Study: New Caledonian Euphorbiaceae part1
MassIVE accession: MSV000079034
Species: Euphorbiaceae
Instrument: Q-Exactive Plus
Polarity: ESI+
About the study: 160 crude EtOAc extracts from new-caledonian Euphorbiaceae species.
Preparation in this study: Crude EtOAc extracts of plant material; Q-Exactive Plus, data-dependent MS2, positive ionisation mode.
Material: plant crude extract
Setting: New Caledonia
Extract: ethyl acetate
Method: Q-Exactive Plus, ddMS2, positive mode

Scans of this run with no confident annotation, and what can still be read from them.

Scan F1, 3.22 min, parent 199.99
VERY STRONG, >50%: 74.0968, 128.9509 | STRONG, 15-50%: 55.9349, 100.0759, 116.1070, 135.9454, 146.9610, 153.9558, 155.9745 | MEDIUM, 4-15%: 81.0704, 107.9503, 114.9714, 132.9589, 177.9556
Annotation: Likely iron adduct ion: FeC4H13O3Cl+.

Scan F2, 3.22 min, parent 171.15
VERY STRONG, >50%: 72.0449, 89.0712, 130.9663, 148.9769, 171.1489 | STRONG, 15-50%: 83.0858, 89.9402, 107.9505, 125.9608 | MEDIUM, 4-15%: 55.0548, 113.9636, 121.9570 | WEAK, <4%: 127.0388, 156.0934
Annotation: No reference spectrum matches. Formula: undetermined. By mass alone: 89.0712 C3H9N2O+, 83.0858 C6H11+, 72.0449 C3H6NO+, 55.0548 C4H7+.

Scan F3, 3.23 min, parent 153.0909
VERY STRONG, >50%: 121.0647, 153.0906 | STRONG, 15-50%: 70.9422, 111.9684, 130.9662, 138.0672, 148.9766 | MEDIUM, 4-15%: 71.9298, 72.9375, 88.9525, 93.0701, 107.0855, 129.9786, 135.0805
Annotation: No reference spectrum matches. Formula: undetermined. By mass alone: 135.0805 C9H11O+, 121.0647 C8H9O+, 107.0855 C8H11+, 93.0701 C7H9+.

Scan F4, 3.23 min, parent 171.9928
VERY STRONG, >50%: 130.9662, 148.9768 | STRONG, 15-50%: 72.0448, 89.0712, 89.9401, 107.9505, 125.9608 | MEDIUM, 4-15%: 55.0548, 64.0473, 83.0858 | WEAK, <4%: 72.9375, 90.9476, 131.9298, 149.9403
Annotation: Likely inorganic or metal-containing ion.

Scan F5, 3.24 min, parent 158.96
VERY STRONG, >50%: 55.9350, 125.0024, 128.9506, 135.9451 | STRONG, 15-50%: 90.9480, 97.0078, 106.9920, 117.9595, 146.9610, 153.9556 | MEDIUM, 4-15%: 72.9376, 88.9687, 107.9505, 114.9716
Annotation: Likely inorganic or metal-containing ion.

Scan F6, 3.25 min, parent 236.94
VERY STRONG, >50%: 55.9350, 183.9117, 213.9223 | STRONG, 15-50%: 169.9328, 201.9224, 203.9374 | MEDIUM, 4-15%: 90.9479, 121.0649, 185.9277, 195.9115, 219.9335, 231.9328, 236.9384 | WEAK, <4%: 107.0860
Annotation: Likely inorganic or metal-containing ion.

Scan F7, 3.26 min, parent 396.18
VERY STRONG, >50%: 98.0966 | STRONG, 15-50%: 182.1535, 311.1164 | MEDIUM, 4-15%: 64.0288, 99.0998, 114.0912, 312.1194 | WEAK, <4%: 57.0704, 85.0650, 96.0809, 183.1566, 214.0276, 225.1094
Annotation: Tentative composition C18H27N4O4S+. The selected precursor is its M+1 isotope peak.

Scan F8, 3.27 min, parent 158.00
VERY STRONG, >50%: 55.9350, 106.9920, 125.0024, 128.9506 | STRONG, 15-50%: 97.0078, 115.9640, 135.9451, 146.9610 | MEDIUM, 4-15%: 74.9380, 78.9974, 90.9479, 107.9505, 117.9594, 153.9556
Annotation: Likely inorganic or metal-containing ion.

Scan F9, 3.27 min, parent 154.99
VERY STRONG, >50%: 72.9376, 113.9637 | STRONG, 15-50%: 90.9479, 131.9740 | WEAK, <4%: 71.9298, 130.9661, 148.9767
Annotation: Likely inorganic or metal-containing ion.

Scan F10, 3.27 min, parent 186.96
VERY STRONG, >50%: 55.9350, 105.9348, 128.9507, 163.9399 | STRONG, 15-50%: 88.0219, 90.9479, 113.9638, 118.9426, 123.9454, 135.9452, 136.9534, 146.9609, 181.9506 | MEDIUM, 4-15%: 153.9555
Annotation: Likely inorganic or metal-containing ion.

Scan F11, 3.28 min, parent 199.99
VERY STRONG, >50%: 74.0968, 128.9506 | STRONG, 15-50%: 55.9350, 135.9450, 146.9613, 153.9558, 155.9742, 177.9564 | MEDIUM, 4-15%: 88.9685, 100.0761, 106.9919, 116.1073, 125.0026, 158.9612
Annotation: Likely iron adduct ion: FeC4H13O3Cl+.

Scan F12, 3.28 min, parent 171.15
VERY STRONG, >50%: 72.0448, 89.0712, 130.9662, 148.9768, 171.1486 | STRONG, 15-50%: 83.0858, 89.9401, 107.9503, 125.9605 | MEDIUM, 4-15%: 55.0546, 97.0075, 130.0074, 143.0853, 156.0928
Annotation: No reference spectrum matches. Formula: undetermined. By mass alone: 89.0712 C3H9N2O+, 83.0858 C6H11+, 72.0448 C3H6NO+, 55.0546 C4H7+.

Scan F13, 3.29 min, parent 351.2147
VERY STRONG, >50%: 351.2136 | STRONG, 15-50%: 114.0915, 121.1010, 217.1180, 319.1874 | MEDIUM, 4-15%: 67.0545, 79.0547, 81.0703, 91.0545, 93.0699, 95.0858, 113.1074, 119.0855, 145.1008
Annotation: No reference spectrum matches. Formula: undetermined. By mass alone: 145.1008 C11H13+, 119.0855 C9H11+, 114.0915 C6H12NO+, 113.1074 C6H13N2+, 95.0858 C7H11+, 93.0699 C7H9+, 81.0703 C6H9+, 67.0545 C5H7+.

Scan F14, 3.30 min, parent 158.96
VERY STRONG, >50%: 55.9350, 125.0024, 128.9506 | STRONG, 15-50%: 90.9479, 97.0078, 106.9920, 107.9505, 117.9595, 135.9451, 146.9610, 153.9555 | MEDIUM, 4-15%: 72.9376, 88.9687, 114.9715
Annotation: Likely inorganic or metal-containing ion.

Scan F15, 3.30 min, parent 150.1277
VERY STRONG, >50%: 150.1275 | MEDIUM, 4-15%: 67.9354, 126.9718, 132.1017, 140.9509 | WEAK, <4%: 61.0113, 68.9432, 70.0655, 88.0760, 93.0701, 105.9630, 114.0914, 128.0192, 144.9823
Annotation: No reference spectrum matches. Formula: undetermined. By mass alone: 93.0701 C7H9+, 70.0655 C4H8N+. Possible markers: 70.0655 (proline immonium).

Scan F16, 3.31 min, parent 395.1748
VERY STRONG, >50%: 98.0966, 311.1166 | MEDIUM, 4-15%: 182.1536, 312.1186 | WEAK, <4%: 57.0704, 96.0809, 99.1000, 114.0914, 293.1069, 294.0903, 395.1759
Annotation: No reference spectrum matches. Formula: undetermined. By mass alone: 98.0966 C6H12N+.

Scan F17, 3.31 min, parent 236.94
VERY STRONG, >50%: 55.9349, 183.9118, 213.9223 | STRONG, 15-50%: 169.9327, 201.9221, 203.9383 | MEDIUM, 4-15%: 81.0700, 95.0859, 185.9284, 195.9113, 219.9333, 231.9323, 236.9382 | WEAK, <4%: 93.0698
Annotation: Likely inorganic or metal-containing ion.

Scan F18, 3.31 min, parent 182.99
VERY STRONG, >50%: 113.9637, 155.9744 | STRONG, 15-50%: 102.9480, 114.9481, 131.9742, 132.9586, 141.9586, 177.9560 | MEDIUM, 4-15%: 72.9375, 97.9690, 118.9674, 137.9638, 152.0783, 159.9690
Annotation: Likely inorganic or metal-containing ion.

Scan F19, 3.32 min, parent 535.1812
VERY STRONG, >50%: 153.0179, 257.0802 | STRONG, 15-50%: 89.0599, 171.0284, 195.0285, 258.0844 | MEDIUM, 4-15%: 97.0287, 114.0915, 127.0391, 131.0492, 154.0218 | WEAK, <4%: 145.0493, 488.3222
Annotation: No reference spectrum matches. Formula: undetermined. By mass alone: 114.0915 C6H12NO+, 97.0287 C5H5O2+, 89.0599 C4H9O2+. Possible markers: 89.0599 (polyethylene glycol unit).

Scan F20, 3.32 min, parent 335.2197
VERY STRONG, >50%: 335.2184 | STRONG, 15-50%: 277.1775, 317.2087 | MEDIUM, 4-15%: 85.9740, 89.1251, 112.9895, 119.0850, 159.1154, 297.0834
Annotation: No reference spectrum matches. Formula: undetermined.

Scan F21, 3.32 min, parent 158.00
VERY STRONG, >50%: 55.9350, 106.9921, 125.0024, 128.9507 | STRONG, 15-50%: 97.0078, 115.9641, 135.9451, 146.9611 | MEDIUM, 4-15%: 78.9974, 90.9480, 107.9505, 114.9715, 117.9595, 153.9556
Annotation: Likely inorganic or metal-containing ion.

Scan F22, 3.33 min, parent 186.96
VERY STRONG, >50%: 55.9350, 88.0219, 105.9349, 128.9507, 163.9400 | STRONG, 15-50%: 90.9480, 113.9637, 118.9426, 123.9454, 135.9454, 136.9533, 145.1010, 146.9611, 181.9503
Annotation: Likely inorganic or metal-containing ion.

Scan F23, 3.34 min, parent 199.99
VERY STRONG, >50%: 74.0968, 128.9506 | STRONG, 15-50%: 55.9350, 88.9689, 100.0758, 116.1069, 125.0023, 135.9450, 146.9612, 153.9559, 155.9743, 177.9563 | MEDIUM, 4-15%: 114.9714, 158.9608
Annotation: Likely iron adduct ion: FeC4H13O3Cl+.

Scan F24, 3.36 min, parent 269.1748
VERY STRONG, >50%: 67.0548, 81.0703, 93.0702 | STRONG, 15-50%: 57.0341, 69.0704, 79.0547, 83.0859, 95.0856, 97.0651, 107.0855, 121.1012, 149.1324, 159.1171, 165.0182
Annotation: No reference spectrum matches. Formula: undetermined. By mass alone: 107.0855 C8H11+, 95.0856 C7H11+, 93.0702 C7H9+, 83.0859 C6H11+, 81.0703 C6H9+, 79.0547 C6H7+, 69.0704 C5H9+, 67.0548 C5H7+.

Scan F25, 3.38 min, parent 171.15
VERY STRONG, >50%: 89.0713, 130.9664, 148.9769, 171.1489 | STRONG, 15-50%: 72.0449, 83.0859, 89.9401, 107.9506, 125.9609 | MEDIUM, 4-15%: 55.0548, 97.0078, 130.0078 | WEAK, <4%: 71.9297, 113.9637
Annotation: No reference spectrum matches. Formula: undetermined. By mass alone: 89.0713 C3H9N2O+, 83.0859 C6H11+, 72.0449 C3H6NO+, 55.0548 C4H7+.

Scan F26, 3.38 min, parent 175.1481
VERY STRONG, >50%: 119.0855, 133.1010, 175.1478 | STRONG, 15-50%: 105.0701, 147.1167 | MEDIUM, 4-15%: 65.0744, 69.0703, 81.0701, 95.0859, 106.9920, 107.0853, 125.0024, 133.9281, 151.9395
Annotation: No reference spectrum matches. Formula: undetermined. By mass alone: 147.1167 C11H15+, 119.0855 C9H11+, 107.0853 C8H11+, 105.0701 C8H9+, 95.0859 C7H11+, 81.0701 C6H9+, 69.0703 C5H9+.

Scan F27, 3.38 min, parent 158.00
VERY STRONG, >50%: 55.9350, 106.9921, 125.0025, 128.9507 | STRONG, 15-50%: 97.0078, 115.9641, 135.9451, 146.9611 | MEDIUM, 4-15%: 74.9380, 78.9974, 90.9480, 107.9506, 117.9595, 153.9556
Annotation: Likely inorganic or metal-containing ion.

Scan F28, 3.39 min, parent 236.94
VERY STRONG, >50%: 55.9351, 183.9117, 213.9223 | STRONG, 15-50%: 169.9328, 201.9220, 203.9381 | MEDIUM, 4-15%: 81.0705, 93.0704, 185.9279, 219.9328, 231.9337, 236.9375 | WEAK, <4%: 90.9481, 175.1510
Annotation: Likely inorganic or metal-containing ion.

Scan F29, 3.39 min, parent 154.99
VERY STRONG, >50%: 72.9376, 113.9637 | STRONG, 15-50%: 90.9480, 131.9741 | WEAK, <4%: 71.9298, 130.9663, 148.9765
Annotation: Likely inorganic or metal-containing ion.
